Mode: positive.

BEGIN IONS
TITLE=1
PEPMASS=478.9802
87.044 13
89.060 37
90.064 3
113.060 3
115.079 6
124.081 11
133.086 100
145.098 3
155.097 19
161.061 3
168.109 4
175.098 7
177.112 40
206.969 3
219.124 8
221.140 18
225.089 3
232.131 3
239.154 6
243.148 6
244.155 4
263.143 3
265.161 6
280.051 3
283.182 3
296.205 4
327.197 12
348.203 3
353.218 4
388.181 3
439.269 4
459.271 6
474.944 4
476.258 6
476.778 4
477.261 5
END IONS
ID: Fragments with one fitting formula: 89.060 C4H9O2+, 87.044 C4H7O2+. Commonly read as 89.060 (polyethylene glycol unit), though other structures fit. Retention time: 224 s.

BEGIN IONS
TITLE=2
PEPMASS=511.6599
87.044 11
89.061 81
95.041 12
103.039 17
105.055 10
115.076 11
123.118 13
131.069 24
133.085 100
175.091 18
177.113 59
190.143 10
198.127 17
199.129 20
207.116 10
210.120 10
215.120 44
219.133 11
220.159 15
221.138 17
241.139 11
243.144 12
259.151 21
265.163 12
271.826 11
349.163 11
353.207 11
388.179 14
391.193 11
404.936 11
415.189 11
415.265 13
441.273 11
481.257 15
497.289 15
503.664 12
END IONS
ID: Fragments with one fitting formula: 123.118 C9H15+, 89.061 C4H9O2+, 87.044 C4H7O2+. Commonly read as 89.061 (polyethylene glycol unit), though other structures fit. Retention time: 228 s.

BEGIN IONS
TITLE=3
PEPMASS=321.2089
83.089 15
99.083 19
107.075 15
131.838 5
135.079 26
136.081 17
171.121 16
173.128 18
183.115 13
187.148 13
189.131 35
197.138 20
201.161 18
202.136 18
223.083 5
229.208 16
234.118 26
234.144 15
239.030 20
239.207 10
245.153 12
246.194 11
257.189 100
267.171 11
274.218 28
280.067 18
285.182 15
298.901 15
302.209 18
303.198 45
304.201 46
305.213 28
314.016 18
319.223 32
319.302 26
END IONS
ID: Ion formula probably C19H29O4+. This scan alone may not settle the call. Retention time: 272 s.

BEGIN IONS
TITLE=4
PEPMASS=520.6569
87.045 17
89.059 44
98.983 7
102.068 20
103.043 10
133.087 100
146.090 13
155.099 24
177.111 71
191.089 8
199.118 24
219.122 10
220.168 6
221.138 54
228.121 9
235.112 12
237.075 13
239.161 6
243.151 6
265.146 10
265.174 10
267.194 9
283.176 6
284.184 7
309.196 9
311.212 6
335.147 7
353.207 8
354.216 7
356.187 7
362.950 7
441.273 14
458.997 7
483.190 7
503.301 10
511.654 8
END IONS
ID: Fragments with one fitting formula: 89.059 C4H9O2+, 87.045 C4H7O2+. Commonly read as 89.059 (polyethylene glycol unit), though other structures fit. Retention time: 229 s.

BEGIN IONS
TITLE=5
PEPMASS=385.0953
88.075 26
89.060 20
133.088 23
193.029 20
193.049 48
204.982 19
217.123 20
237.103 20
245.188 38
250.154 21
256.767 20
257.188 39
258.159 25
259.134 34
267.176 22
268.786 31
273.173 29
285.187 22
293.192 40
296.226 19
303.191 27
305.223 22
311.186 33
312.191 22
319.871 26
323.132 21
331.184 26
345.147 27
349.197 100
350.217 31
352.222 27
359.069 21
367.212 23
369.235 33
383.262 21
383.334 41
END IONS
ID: Fragments with one fitting formula: 89.060 C4H9O2+, 88.075 C4H10NO+. Commonly read as 89.060 (polyethylene glycol unit), though other structures fit. Retention time: 251 s.

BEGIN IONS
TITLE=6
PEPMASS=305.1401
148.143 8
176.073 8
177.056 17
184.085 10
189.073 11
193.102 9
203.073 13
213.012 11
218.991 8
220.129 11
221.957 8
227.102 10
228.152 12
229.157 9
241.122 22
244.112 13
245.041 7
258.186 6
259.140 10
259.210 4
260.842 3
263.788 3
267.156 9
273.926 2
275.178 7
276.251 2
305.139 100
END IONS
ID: Mass differences fit CH2O2 + H2O to 241.122. Fragments with one fitting formula: 148.143 C6H18N3O+. Retention time: 255 s.

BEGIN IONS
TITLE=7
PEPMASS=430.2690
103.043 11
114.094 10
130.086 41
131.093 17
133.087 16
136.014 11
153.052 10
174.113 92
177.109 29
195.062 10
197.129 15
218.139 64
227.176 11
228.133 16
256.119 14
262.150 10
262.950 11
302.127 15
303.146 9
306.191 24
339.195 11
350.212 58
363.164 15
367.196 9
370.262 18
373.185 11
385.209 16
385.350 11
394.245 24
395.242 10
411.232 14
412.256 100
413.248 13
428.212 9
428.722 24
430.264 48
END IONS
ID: Candidate ion formulas, none certain: C24H36N3O4+ 0.51. The first would be C24H35N3O4 as [M+H]+. Under C24H36N3O4+: peaks explained: 412.256 C24H34N3O3+, 394.245 C24H32N3O2+, 385.209 C22H29N2O4+, 350.212 C23H28NO2+, 339.195 C22H27O3+, 228.133 C10H18N3O3+, 227.176 C12H23N2O2+, 218.139 C10H20NO4+, 197.129 C10H17N2O2+, 174.113 C8H16NO3+, 130.086 C6H12NO2+. Mass differences fit H2O to 412.256, 2 H2O to 394.245, C2H7N to 385.209. Retention time: 148 s.

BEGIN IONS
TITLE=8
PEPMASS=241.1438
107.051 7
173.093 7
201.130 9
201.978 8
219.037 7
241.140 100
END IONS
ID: Ion formula probably C11H22NaO4+. This ion alone may not settle the call. Retention time: 256 s.

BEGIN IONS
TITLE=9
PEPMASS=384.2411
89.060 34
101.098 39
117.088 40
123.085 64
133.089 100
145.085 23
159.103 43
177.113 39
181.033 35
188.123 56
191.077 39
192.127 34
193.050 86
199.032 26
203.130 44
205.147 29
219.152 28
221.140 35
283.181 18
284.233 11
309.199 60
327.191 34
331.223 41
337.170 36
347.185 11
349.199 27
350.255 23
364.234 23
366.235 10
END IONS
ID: Mass differences fit HF to 364.234, H2S to 350.255. Fragments with one fitting formula: 101.098 C6H13O+, 89.060 C4H9O2+. Commonly read as 89.060 (polyethylene glycol unit), though other structures fit. Retention time: 194 s.

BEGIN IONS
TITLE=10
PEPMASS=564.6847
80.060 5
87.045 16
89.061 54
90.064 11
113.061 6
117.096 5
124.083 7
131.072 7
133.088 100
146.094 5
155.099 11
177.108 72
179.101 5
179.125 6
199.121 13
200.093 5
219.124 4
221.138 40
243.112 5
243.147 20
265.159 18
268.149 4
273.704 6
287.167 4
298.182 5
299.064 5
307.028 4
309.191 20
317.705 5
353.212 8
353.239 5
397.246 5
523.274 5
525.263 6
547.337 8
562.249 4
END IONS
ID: Fragments with one fitting formula: 89.061 C4H9O2+, 87.045 C4H7O2+. Commonly read as 89.061 (polyethylene glycol unit), though other structures fit. Retention time: 232 s.

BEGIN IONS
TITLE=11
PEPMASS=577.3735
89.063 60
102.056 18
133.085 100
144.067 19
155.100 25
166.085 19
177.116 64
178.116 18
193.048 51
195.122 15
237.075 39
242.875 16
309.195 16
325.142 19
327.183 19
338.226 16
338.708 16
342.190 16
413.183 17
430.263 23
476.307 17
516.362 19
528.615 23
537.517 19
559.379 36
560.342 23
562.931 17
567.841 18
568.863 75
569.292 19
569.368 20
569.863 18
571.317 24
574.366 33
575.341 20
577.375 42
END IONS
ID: Mass differences fit NH3 to 560.342. Fragments with one fitting formula: 102.056 C4H8NO2+. Retention time: 214 s.

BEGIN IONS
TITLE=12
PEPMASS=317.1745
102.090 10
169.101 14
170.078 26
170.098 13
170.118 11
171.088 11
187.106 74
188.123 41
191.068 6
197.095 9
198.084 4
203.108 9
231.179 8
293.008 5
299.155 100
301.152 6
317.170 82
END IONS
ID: Ion formula probably C14H25N2O6+. This scan alone may not settle the call. Retention time: 136 s.

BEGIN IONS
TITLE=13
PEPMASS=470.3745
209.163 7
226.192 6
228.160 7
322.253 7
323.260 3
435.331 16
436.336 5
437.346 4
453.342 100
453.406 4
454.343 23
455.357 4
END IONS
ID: Ion C24H48N5O4+, likely [M+NH4]+ of C24H44N4O4; structure open. (p = 0.72). Retention time: 168 s.
Possible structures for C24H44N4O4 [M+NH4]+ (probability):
- O=C1CCCCCNC(=O)CCCCCNC(=O)CCCCCNC(=O)CCCCCN1 (34%)
- CC(C)CC1NC(=O)C(CC(C)C)NC(=O)C(CC(C)C)NC(=O)C(CC(C)C)NC1=O (6%)
- not listed (60%)
Peaks:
- m/z 453.342 C24H45N4O4+
- m/z 435.331 C24H43N4O3+
- m/z 228.160 C12H22NO3+
- m/z 226.192 C12H24N3O+
- m/z 209.163 C12H21N2O+

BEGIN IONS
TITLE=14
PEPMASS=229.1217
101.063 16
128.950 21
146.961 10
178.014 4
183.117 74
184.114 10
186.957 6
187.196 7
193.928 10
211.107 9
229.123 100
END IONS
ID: Ion formula probably C15H17O2+. Retention time: 90 s.

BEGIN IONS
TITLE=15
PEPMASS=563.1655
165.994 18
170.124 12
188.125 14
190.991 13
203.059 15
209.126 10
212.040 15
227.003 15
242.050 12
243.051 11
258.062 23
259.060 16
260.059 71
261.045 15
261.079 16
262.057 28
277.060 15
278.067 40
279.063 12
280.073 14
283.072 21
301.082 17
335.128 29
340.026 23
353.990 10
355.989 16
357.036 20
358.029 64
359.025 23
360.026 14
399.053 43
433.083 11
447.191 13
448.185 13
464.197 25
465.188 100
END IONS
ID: Candidate ion formulas, none certain: C22H32N2O13P+ 0.09. Mass differences fit H3PO4 to 465.188. Retention time: 57 s.

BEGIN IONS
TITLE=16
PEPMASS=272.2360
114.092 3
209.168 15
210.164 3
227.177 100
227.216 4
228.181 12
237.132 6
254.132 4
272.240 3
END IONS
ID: Candidate ion formulas, none certain: C19H30N+ 0.18. Mass differences fit C2H7N to 227.177. Retention time: 70 s.

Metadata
Organism or sample type: Homo sapiens
Instrument: maXis
Preparation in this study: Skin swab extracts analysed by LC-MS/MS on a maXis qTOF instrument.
Study design: Skin swab extracts from human subjects, including lesions, were analysed by LC-MS/MS for untargeted metabolomics. Swabs were arranged on two plates, with blanks, pooled QCs, saline and lotion controls.
Material: skin swab extract
Study: skin swabs
Repository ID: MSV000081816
